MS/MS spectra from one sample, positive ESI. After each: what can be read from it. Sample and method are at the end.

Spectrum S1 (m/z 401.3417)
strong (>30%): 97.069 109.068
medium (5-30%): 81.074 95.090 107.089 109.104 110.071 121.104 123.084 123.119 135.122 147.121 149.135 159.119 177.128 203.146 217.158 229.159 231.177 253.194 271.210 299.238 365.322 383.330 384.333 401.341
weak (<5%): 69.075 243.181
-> Ion C27H45O2+, likely [M+H]+ of C27H44O2; structure open. Much of the strong signal is not assigned to this ion. Retention 8.2 min.

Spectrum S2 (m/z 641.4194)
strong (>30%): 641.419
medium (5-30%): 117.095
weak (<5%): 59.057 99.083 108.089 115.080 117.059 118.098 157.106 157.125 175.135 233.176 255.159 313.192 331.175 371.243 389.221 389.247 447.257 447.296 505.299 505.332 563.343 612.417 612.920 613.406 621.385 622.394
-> Unknown. Retention 8.3 min.

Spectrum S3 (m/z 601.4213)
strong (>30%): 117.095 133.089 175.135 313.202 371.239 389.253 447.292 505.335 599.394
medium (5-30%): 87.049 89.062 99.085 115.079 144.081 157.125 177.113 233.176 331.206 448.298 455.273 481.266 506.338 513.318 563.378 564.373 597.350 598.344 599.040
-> No confident match or formula. Retention 8.4 min.

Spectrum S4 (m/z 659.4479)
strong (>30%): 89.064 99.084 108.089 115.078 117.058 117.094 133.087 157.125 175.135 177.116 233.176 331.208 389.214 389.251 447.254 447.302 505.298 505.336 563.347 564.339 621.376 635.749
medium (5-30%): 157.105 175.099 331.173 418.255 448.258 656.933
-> Unknown. Retention 8.5 min.

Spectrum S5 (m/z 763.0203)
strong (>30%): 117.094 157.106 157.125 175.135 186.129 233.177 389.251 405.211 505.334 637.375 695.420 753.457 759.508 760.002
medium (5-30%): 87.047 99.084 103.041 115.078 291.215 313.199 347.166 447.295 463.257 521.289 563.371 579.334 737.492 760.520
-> Unassigned. Retention 8.5 min.

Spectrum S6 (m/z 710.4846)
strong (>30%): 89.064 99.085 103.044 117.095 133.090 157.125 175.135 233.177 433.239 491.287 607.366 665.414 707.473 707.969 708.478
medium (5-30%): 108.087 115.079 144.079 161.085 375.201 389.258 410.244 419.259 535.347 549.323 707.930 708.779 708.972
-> Unknown. Retention 8.6 min.

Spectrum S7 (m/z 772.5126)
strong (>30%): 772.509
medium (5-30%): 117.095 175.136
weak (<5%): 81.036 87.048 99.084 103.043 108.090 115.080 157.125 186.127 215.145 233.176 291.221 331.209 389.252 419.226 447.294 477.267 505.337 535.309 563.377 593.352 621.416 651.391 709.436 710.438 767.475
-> No annotation. Retention 8.7 min.

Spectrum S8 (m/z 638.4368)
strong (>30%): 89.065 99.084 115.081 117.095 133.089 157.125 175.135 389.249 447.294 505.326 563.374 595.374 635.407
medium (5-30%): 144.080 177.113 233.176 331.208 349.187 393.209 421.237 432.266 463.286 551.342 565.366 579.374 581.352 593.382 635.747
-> Mass differences fit C2H7N to 593.382. Retention 8.7 min.

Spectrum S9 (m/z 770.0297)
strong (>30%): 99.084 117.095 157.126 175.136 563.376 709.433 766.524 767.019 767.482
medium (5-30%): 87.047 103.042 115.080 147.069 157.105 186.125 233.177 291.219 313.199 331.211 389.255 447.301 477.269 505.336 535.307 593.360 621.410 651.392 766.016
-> Not annotated. Retention 8.8 min.

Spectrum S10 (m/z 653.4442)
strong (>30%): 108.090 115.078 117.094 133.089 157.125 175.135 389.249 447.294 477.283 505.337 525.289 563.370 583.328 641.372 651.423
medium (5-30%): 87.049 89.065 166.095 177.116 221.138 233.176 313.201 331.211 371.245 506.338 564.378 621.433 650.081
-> Unknown. Retention 8.8 min.

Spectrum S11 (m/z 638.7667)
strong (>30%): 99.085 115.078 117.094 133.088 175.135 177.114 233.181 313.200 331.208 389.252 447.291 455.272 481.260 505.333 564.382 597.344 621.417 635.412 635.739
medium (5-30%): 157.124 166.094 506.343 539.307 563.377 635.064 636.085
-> Unknown. Retention 8.8 min.

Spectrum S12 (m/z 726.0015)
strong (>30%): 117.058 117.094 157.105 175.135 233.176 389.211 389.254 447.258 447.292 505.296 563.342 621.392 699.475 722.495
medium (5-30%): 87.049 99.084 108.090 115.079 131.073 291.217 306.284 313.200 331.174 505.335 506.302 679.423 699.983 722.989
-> Unassigned. Retention 8.9 min.

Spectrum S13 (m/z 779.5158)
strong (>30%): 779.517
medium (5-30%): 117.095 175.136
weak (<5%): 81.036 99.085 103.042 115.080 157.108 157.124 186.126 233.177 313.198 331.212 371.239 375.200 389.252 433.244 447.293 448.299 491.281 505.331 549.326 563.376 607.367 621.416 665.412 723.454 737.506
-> Mass differences fit C2H2O to 737.506, C4H8 to 723.454. Retention 8.9 min.

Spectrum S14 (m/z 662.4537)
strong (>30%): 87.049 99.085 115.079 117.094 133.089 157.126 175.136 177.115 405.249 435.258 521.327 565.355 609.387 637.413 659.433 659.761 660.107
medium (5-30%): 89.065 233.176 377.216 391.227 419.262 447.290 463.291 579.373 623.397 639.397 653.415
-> Best ion formula, uncertain: C34H64NO11+. The call may need more than this one scan. Retention 9.1 min.

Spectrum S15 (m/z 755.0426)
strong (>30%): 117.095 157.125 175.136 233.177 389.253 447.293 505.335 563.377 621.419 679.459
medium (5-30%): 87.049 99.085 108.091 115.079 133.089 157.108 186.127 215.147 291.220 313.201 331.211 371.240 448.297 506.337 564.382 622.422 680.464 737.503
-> Unknown. Retention 9.3 min.

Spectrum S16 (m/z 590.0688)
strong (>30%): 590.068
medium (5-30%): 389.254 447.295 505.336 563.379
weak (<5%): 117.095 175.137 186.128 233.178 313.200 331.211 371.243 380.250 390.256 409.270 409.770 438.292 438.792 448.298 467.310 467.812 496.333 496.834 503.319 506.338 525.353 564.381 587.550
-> Likely inorganic or metal-containing ion. This scan alone may not settle the call. Estimated probability 0.77. Retention 10.1 min.

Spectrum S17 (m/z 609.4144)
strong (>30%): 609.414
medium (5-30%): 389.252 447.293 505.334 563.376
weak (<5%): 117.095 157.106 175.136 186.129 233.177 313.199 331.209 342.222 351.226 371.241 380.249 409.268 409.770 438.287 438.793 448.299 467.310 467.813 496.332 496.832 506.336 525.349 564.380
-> Mass differences fit C2H6O to 563.376. Retention 10.3 min.

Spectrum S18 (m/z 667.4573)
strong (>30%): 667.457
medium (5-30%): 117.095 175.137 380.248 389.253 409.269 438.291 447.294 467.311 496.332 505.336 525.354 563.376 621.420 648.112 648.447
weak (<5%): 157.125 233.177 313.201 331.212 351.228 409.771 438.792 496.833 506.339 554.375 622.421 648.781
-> Mass differences fit C2H6O to 621.420. Retention 10.8 min.

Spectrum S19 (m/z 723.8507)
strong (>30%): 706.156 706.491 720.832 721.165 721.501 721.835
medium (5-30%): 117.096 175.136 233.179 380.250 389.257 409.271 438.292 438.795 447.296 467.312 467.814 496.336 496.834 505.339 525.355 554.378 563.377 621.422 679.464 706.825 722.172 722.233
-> Mass differences fit NH3 to 706.825. Retention 11.6 min.

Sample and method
Organism: Mus musculus
Instrument: impact
Sample: method: LC-MS C18 positive ESI, maXis Impact; extract: 50% methanol; material: feces; treatment: Trypanosoma cruzi infection (CL+Luc); time: day 64 post-infection; latitude and longitude as deposited: 32.84 N, 117.26 W; health: Chagas disease (infected); infection phase: post
MassIVE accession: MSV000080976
